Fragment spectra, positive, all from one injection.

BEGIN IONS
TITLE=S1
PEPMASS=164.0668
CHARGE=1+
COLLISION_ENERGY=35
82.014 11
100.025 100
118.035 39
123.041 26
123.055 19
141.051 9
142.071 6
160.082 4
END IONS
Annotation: Probably not a sample metabolite as such: magnesium adduct ion, MgC6H10N3O+. RT = 11.8 min

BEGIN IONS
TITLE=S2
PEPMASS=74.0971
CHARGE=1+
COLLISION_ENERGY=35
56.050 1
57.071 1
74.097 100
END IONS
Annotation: Best ion formula, uncertain: C4H12N+. RT = 11.0 min.
Peaks: m/z 57.071 C4H9+ loss of NH3; m/z 74.097 C4H12N+ precursor

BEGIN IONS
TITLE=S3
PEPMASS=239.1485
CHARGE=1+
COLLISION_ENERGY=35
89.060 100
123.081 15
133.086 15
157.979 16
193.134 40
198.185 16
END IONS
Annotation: Likely pentaethylene glycol, OCCOCCOCCOCCOCCO or a close isomer (C10H22O6, [M+H]+). Likely class: Organooxygen compounds. RT = 11.2 min.
Chance of each structure for C10H22O6 [M+H]+: pentaethylene glycol, OCCOCCOCCOCCOCCO (0.27); not listed (0.73)
Peaks: m/z 89.060 C4H9O2+ loss of C6H14O4; m/z 123.081 C8H11O+ loss of C2H12O5; m/z 133.086 C6H13O3+ loss of C4H10O3

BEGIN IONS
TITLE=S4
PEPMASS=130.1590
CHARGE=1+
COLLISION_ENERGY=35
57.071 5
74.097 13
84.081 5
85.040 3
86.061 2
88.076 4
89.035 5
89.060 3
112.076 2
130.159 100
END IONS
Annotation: Composition C8H20N+; not identified further. RT = 11.4 min

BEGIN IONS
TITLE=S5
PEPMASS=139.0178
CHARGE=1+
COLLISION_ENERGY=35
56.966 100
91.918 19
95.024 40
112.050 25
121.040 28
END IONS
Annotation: No confident match or formula. RT = 11.4 min

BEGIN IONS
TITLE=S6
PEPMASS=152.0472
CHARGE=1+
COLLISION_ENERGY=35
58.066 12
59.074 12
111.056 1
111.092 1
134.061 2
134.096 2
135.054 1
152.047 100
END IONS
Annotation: Best ion formula, uncertain: C6H11KNO+. This ion alone may not settle the call. RT = 11.7 min.
Peaks: m/z 58.066 C3H8N+ loss of C3H3KO; m/z 152.047 C6H11KNO+ precursor

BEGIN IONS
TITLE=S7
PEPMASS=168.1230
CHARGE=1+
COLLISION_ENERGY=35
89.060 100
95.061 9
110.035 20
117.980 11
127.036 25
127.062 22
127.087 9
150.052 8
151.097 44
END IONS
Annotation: Best ion formula, uncertain: C6H18NO4+. This scan alone may not settle the call. RT = 11.5 min.
Chance of each structure for C6H14O4 [M+NH4]+: Triethylene glycol, OCCOCCOCCO (0.31); not listed (0.69)
Peaks: m/z 89.060 C4H9O2+ loss of C2H9NO2; m/z 151.097 C6H15O4+ loss of NH3

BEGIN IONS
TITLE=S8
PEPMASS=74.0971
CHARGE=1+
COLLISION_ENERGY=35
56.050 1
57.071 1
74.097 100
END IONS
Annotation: Best ion formula, uncertain: C4H12N+. Likely class: Organonitrogen compounds. RT = 11.7 min.
Peaks: m/z 57.071 C4H9+ loss of NH3; m/z 74.097 C4H12N+ precursor

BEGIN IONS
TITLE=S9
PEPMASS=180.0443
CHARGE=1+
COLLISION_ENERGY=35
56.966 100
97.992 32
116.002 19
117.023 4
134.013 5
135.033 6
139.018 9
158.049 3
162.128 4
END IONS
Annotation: Probably not a sample metabolite as such: calcium adduct ion, CaC6H10N3O+. RT = 10.7 min

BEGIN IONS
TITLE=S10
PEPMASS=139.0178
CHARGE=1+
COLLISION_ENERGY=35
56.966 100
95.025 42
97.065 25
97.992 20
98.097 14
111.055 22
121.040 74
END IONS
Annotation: Probably not a sample metabolite as such: calcium adduct ion, CaC4H7N2O+. RT = 11.8 min

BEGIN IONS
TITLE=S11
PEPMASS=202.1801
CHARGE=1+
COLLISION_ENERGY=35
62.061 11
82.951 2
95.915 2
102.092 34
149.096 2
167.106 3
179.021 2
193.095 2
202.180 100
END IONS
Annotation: Likely 4-Hydroxy-1-(2-hydroxyethyl)-2,2,6,6-tetramethylpiperidine, CC1(C)CC(O)CC(C)(C)N1CCO or a close isomer (C11H23NO2, [M+H]+). RT = 11.8 min.
Chance of each structure for C11H23NO2 [M+H]+: 4-Hydroxy-1-(2-hydroxyethyl)-2,2,6,6-tetramethylpiperidine, CC1(C)CC(O)CC(C)(C)N1CCO (0.28); not listed (0.72)
Peaks: m/z 62.061 C2H8NO+ loss of C9H16O; m/z 102.092 C5H12NO+ loss of C6H12O; m/z 202.180 C11H24NO2+ precursor

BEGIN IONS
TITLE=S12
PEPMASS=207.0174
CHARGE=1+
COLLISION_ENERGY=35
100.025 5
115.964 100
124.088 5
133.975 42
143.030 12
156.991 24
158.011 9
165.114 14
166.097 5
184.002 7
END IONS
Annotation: Likely inorganic or metal-containing ion. This scan alone may not settle the call. RT = 11.5 min

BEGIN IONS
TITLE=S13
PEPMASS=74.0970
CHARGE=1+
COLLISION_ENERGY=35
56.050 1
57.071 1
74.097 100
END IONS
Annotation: Best ion formula, uncertain: C4H12N+. RT = 11.4 min.
Peaks: m/z 57.071 C4H9+ loss of NH3; m/z 74.097 C4H12N+ precursor

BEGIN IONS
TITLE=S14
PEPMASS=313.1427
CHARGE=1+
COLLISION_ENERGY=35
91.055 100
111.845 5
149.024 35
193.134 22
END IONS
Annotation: Likely Benzyl butyl phthalate, CCCCOC(=O)c1ccccc1C(=O)OCc1ccccc1 or a close isomer (C19H20O4, [M+H]+). RT = 10.7 min.
Chance of each structure for C19H20O4 [M+H]+: Benzyl butyl phthalate, CCCCOC(=O)c1ccccc1C(=O)OCc1ccccc1 (0.86); not listed (0.14)
Peaks: m/z 91.055 C7H7+; m/z 149.024 C8H5O3+ loss of C11H16O

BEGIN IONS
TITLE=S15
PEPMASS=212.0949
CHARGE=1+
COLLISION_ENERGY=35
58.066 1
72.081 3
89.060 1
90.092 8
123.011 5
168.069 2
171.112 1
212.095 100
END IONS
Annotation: Composition C7H18NO4S+; not identified further. RT = 10.9 min.
Chance of each structure for C7H17NO4S [M+H]+: C[N+](C)(CCO)CCCS(=O)(=O)[O-] (0.30); not listed (0.70)
Peaks: m/z 58.066 C3H8N+ loss of C4H10O4S; m/z 72.081 C4H10N+ loss of C3H8O4S; m/z 89.060 C4H9O2+ loss of C3H9NO2S; m/z 90.092 C4H12NO+ loss of C3H6O3S; m/z 123.011 C3H7O3S+ loss of C4H11NO; m/z 168.069 C5H14NO3S+ loss of C2H4O; m/z 212.095 C7H18NO4S+ precursor

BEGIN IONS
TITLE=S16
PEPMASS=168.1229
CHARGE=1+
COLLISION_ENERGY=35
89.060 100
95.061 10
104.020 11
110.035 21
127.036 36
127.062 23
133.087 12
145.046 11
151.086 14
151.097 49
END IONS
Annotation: Best ion formula, uncertain: C6H18NO4+. RT = 11.9 min.
Chance of each structure for C6H14O4 [M+NH4]+: Triethylene glycol, OCCOCCOCCO (0.49); not listed (0.51)
Peaks: m/z 89.060 C4H9O2+ loss of C2H9NO2; m/z 133.087 C6H13O3+ loss of H2O + NH3; m/z 151.097 C6H15O4+ loss of NH3

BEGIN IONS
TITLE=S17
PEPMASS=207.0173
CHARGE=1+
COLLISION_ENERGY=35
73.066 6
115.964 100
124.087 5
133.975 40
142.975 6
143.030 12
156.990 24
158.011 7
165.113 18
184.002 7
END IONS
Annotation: Likely inorganic or metal-containing ion. This scan alone may not settle the call. RT = 11.1 min

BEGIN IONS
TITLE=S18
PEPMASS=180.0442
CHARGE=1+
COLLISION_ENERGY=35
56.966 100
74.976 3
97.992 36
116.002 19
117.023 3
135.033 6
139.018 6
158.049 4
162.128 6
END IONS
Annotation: Probably not a sample metabolite as such: calcium adduct ion, CaC6H10N3O+. RT = 11.1 min

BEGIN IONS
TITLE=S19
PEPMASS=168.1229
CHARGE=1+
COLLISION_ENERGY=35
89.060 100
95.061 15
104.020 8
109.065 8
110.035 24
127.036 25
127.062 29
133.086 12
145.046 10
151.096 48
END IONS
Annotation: Composition C6H18NO4+; not identified further. This scan alone may not settle the call. RT = 11.1 min

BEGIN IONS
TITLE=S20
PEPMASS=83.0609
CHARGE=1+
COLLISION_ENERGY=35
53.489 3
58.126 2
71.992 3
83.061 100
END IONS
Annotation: Best ion formula, uncertain: C4H7N2+. This ion alone may not settle the call. RT = 11.3 min

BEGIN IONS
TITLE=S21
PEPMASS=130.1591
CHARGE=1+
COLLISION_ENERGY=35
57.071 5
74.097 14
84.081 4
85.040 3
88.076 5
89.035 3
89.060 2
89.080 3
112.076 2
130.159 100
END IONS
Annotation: Composition C8H20N+; not identified further. RT = 11.7 min

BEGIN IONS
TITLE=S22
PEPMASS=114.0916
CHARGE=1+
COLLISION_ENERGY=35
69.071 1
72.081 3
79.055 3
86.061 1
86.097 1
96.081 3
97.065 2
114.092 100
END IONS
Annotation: Likely Caprolactam, OC1=NCCCCC1 (C6H11NO, [M+H]+). RT = 11.9 min.
Chance of each structure for C6H11NO [M+H]+: Caprolactam, OC1=NCCCCC1 (0.70); not listed (0.30)
Peaks: m/z 69.071 C5H9+ loss of CH3NO; m/z 72.081 C4H10N+ loss of C2H2O; m/z 79.055 C6H7+ loss of H2O + NH3; m/z 86.061 C4H8NO+ loss of C2H4; m/z 86.097 C5H12N+ loss of CO; m/z 96.081 C6H10N+ loss of H2O; m/z 97.065 C6H9O+ loss of NH3; m/z 114.092 C6H12NO+ precursor

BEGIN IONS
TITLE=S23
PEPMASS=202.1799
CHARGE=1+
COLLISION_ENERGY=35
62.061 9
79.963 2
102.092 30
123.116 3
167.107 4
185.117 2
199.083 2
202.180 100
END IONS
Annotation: Tentatively 4-Hydroxy-1-(2-hydroxyethyl)-2,2,6,6-tetramethylpiperidine, CC1(C)CC(O)CC(C)(C)N1CCO or a related isomer (C11H23NO2, [M+H]+). RT = 11.0 min.
Chance of each structure for C11H23NO2 [M+H]+: 4-Hydroxy-1-(2-hydroxyethyl)-2,2,6,6-tetramethylpiperidine, CC1(C)CC(O)CC(C)(C)N1CCO (0.38); 1-(2-hydroxyethyl)-2,2,5,6-tetramethylpiperidin-4-ol, CC1C(O)CC(C)(C)N(CCO)C1C (0.04); 1-(2-hydroxyethyl)-2,2,5,5-tetramethylpiperidin-4-ol, CC1(C)CN(CCO)C(C)(C)CC1O (0.04); not listed (0.54)
Peaks: m/z 62.061 C2H8NO+ loss of C9H16O; m/z 102.092 C5H12NO+ loss of C6H12O; m/z 123.116 C9H15+ loss of C2H9NO2; m/z 202.180 C11H24NO2+ precursor

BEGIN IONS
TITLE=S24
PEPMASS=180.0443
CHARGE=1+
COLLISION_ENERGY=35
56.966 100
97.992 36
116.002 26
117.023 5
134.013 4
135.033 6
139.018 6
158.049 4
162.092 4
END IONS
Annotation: Probably not a sample metabolite as such: calcium adduct ion, CaC6H10N3O+. RT = 11.5 min

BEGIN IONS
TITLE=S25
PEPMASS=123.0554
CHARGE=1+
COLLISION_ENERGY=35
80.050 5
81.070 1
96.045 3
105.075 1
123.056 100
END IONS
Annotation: Likely Nicotinamide, NC(=O)c1cccnc1 (C6H6N2O, [M+H]+). RT = 11.3 min.
Chance of each structure for C6H6N2O [M+H]+: Nicotinamide, NC(=O)c1cccnc1 (0.74); Isonicotinamide, NC(=O)c1ccncc1 (0.15); not listed (0.11)
Peaks: m/z 80.050 C5H6N+ loss of HNCO; m/z 96.045 C5H6NO+ loss of HCN; m/z 123.056 C6H7N2O+ precursor

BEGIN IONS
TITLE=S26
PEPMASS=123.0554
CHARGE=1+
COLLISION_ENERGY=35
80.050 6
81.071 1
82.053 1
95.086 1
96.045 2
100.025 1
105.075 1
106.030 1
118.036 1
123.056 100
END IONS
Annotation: Likely Nicotinamide, NC(=O)c1cccnc1 (C6H6N2O, [M+H]+). This scan alone may not settle the call. RT = 10.9 min.
Chance of each structure for C6H6N2O [M+H]+: Nicotinamide, NC(=O)c1cccnc1 (0.82); Isonicotinamide, NC(=O)c1ccncc1 (0.05); not listed (0.13)
Peaks: m/z 80.050 C5H6N+ loss of HNCO; m/z 96.045 C5H6NO+ loss of HCN; m/z 106.030 C6H4NO+ loss of NH3; m/z 123.056 C6H7N2O+ precursor

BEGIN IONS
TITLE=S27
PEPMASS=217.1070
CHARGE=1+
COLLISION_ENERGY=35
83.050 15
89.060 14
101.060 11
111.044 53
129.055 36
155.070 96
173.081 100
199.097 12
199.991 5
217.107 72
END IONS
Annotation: [M+H]+ of C10H16O5; best candidate, uncertain: Lactone G (AA-DEG), O=C1CCCCC(=O)OCCOCCO1. RT = 11.8 min.
Chance of each structure for C10H16O5 [M+H]+: Lactone G (AA-DEG), O=C1CCCCC(=O)OCCOCCO1 (0.61); not listed (0.39)
Peaks: m/z 83.050 C5H7O+ loss of C5H10O4; m/z 89.060 C4H9O2+ loss of C6H8O3; m/z 101.060 C5H9O2+ loss of C5H8O3; m/z 111.044 C6H7O2+ loss of C4H10O3; m/z 129.055 C6H9O3+ loss of C4H8O2; m/z 155.070 C8H11O3+ loss of C2H6O2; m/z 173.081 C8H13O4+ loss of C2H4O; m/z 199.097 C10H15O4+ loss of H2O; m/z 217.107 C10H17O5+ precursor

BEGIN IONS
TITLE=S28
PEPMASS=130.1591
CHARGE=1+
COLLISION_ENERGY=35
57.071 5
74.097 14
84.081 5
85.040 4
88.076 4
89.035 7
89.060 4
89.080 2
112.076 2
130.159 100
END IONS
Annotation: Composition C8H20N+; not identified further. RT = 11.0 min

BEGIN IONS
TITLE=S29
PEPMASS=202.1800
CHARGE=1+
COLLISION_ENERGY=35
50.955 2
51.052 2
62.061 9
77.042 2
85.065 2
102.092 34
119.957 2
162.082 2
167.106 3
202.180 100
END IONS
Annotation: Tentatively 4-Hydroxy-1-(2-hydroxyethyl)-2,2,6,6-tetramethylpiperidine, CC1(C)CC(O)CC(C)(C)N1CCO or a related isomer (C11H23NO2, [M+H]+). RT = 11.4 min.
Chance of each structure for C11H23NO2 [M+H]+: 4-Hydroxy-1-(2-hydroxyethyl)-2,2,6,6-tetramethylpiperidine, CC1(C)CC(O)CC(C)(C)N1CCO (0.38); 1-(2-hydroxyethyl)-2,2,5,6-tetramethylpiperidin-4-ol, CC1C(O)CC(C)(C)N(CCO)C1C (0.04); 1-(2-hydroxyethyl)-2,2,5,5-tetramethylpiperidin-4-ol, CC1(C)CN(CCO)C(C)(C)CC1O (0.04); not listed (0.54)
Peaks: m/z 62.061 C2H8NO+ loss of C9H16O; m/z 85.065 C5H9O+ loss of C6H15NO; m/z 102.092 C5H12NO+ loss of C6H12O; m/z 202.180 C11H24NO2+ precursor

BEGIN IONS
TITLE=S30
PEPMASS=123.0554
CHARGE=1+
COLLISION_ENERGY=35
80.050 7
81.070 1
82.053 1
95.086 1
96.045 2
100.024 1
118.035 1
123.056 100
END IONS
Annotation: Tentatively Nicotinamide, NC(=O)c1cccnc1 or a related isomer (C6H6N2O, [M+H]+). RT = 11.7 min.
Chance of each structure for C6H6N2O [M+H]+: Nicotinamide, NC(=O)c1cccnc1 (0.33); Isonicotinamide, NC(=O)c1ccncc1 (0.18); not listed (0.49)
Peaks: m/z 80.050 C5H6N+ loss of HNCO; m/z 96.045 C5H6NO+ loss of HCN; m/z 123.056 C6H7N2O+ precursor

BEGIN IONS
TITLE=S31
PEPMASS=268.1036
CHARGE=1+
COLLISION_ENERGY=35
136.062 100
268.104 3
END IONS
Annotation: Best ion formula, uncertain: C10H14N5O4+. RT = 11.1 min.
Chance of each structure for C10H13N5O4 [M+H]+: Adenosine, Nc1ncnc2c1ncn2C1OC(CO)C(O)C1O (0.34); not listed (0.66)

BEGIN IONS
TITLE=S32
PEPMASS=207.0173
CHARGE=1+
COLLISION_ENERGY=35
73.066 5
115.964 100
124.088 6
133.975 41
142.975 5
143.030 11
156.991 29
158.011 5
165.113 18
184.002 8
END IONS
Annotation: Likely inorganic or metal-containing ion. This scan alone may not settle the call. RT = 10.8 min

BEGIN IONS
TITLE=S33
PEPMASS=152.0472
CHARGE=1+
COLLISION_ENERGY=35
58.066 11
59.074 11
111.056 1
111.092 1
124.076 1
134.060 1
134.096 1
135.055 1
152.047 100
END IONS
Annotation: [M+K]+ of C6H11NO; best candidate, uncertain: Caprolactam, OC1=NCCCCC1. This ion alone may not settle the call. RT = 10.9 min.
Peaks: m/z 58.066 C3H8N+ loss of C3H3KO; m/z 152.047 C6H11KNO+ precursor

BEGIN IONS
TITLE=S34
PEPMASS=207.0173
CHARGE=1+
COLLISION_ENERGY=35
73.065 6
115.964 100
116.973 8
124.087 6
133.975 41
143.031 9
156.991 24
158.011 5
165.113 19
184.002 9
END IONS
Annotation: Likely inorganic or metal-containing ion. This scan alone may not settle the call. RT = 11.8 min

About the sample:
Sample: blank injection
Accession: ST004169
